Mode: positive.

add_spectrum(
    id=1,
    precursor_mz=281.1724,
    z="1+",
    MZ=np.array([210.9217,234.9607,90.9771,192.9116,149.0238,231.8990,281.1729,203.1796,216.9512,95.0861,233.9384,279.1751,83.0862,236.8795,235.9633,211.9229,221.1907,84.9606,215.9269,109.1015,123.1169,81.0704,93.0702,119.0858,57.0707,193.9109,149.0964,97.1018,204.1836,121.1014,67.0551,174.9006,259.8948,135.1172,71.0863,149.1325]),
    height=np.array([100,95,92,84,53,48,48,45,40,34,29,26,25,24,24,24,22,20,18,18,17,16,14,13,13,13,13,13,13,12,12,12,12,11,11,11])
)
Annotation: Composition C14H26NaO4+; not identified further. Another ion of the same compound would help confirm this. Much of the strong signal is not assigned to this ion. Retention time: 897 s.

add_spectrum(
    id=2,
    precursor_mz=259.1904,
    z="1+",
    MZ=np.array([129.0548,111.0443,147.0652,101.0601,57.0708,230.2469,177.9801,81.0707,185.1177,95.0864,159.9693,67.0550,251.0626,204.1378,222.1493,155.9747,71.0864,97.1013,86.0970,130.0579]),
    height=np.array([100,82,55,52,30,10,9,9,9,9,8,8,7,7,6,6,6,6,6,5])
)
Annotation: Likely Mono(2-ethylhexyl) adipate, CCCCC(CC)COC(=O)CCCCC(=O)O or a close isomer (C14H26O4, [M+H]+). (p = 0.80). Retention time: 900 s.
Annotated peaks: m/z 185.1177 C10H17O3+ (C4H10O lost) | m/z 147.0652 C6H11O4+ | m/z 129.0548 C6H9O3+ | m/z 111.0443 C6H7O2+ | m/z 101.0601 C5H9O2+ | m/z 97.1013 C7H13+ | m/z 95.0864 C7H11+ | m/z 81.0707 C6H9+ | m/z 71.0864 C5H11+ | m/z 67.0550 C5H7+ | m/z 57.0708 C4H9+
Possible structures for C14H26O4 [M+H]+ (probability): 0.39 Mono(2-ethylhexyl) adipate, CCCCC(CC)COC(=O)CCCCC(=O)O | 0.04 Diisobutyl adipate, CC(C)COC(=O)CCCCC(=O)OCC(C)C | 0.57 other

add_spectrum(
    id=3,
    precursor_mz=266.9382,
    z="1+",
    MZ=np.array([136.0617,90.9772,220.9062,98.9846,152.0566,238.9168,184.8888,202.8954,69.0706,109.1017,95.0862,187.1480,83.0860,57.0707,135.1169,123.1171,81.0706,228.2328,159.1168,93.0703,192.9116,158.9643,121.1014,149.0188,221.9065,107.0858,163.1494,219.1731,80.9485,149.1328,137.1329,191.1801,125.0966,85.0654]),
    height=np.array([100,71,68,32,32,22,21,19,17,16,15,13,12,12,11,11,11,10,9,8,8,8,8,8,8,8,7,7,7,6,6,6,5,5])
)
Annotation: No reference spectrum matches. No formula scored well. Retention time: 906 s.

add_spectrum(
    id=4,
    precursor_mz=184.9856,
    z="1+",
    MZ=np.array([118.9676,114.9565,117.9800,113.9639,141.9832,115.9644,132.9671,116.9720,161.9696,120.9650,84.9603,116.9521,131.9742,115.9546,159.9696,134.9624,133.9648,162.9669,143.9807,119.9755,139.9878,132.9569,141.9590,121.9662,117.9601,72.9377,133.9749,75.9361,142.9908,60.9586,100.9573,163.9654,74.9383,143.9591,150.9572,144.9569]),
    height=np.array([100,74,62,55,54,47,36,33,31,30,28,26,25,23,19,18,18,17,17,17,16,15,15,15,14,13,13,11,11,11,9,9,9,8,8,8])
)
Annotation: Likely inorganic or metal-containing ion. (p = 0.80). Retention time: 893 s.

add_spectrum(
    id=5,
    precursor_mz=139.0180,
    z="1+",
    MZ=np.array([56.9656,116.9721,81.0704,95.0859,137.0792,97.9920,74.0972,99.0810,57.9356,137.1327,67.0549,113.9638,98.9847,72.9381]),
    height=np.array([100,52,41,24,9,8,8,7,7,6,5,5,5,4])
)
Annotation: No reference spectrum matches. No formula scored well. Retention time: 894 s.

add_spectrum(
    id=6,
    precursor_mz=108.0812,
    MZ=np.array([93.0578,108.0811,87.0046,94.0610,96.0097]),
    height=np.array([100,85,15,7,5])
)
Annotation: Likely N-Methylaniline, CNc1ccccc1 or a close isomer (C7H9N, [M+H]+). Class: Organonitrogen compounds. (p = 0.83). Retention time: 910 s.
Annotated peaks: m/z 108.0811 C7H10N+ (precursor) | m/z 93.0578 C6H7N+•
Possible structures for C7H9N [M+H]+ (probability): 0.29 N-Methylaniline, CNc1ccccc1 | 0.71 other

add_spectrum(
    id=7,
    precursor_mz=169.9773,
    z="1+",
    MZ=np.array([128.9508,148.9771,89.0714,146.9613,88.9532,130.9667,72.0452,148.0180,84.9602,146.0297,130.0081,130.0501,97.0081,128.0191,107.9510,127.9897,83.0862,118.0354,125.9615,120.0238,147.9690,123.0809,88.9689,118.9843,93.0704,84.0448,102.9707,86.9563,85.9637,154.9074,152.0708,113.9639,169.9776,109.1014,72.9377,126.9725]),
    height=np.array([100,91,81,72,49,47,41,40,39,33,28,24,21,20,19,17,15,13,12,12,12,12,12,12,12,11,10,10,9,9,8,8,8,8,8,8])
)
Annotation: Probably not a sample metabolite as such: iron adduct ion, FeC4H6N2O2+. (p = 0.97). Retention time: 904 s.

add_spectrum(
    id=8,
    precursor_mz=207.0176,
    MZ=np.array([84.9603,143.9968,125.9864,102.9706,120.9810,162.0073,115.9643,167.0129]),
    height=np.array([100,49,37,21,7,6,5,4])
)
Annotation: Likely inorganic or metal-containing ion. (p = 0.80). Retention time: 901 s.

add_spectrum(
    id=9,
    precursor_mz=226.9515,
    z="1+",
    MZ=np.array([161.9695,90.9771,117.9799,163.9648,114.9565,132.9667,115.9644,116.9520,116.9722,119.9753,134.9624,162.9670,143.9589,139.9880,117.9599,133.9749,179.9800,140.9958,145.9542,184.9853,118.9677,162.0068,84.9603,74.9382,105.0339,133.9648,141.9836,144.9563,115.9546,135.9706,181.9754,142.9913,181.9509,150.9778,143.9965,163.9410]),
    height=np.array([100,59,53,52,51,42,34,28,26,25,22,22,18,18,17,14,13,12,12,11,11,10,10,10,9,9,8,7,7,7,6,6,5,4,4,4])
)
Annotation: Likely inorganic or metal-containing ion. (p = 0.80). Retention time: 892 s.

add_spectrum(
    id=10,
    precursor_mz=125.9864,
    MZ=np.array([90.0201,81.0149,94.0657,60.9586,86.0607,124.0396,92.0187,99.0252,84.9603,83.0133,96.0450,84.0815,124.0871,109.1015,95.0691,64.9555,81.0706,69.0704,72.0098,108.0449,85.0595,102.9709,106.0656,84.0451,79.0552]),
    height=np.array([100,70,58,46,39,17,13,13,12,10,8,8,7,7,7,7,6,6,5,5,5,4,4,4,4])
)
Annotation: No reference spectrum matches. No formula scored well. Retention time: 893 s.

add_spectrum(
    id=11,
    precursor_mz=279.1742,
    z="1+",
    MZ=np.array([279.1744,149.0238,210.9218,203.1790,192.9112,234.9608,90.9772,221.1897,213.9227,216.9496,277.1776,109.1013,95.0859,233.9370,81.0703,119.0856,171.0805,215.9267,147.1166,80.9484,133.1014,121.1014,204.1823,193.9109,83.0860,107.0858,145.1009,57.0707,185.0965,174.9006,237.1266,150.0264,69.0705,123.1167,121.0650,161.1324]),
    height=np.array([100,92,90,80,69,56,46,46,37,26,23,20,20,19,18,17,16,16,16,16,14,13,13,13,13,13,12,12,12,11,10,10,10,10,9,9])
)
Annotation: Tentative composition C20H23O+. Another ion of the same compound would help confirm this. Much of the strong signal is not assigned to this ion. Retention time: 892 s.

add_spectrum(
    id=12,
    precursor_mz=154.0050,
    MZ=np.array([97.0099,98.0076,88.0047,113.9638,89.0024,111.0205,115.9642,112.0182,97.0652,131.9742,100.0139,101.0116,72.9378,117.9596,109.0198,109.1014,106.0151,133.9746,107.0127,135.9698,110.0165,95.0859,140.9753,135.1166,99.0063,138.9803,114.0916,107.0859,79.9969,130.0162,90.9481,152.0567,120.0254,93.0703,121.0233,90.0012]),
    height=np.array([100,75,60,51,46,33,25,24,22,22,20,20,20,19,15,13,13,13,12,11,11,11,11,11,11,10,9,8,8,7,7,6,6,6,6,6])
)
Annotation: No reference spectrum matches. No formula scored well. Precursor loses CO2 to 110.0165. Retention time: 908 s.

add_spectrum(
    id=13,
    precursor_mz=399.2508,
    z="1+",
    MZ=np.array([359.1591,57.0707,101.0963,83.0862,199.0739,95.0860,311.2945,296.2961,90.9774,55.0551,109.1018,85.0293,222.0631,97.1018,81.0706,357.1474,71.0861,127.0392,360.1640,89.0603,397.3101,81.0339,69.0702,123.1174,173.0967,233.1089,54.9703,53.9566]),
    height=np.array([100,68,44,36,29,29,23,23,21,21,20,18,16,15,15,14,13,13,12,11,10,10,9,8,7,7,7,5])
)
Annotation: Tentative composition C18H40O7P+. (p = 0.90). Retention time: 892 s.
Annotated peaks: m/z 199.0739 C6H16O5P+ | m/z 173.0967 C12H13O+ | m/z 127.0392 C6H7O3+ | m/z 123.1174 C9H15+ | m/z 109.1018 C8H13+ | m/z 101.0963 C6H13O+ | m/z 97.1018 C7H13+ | m/z 95.0860 C7H11+ | m/z 89.0603 C4H9O2+ | m/z 85.0293 C4H5O2+ | m/z 83.0862 C6H11+ | m/z 81.0706 C6H9+ | m/z 81.0339 C5H5O+ | m/z 71.0861 C5H11+ | m/z 69.0702 C5H9+ | m/z 57.0707 C4H9+ | m/z 55.0551 C4H7+

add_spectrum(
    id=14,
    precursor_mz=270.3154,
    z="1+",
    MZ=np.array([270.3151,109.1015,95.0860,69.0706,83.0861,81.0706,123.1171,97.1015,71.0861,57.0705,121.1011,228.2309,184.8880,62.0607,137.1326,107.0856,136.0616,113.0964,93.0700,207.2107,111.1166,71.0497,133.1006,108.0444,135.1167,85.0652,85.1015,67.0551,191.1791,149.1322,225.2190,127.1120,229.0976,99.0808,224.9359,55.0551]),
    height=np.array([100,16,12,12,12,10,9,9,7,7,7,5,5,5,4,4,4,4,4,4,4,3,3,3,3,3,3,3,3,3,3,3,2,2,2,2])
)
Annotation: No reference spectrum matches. No formula scored well. Small ions: 85.1015 C6H13+, 71.0861 C5H11+. Retention time: 903 s.

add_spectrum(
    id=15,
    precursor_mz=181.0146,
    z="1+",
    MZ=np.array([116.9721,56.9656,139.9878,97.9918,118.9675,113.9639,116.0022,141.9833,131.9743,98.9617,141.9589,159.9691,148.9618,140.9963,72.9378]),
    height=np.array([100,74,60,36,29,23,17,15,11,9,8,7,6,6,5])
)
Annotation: Likely inorganic or metal-containing ion. (p = 0.80). Retention time: 894 s.

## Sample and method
Species: Streptomyces nojiriensis
Mass spectrometer: Q Exactive HF
Study design: Test upload of LC-MS data from Streptomyces nojiriensis, strain JCM3382, with three runs that appear to be replicates.
Strain: JCM3382
Title: Test upload 20210730 test Data set
Repository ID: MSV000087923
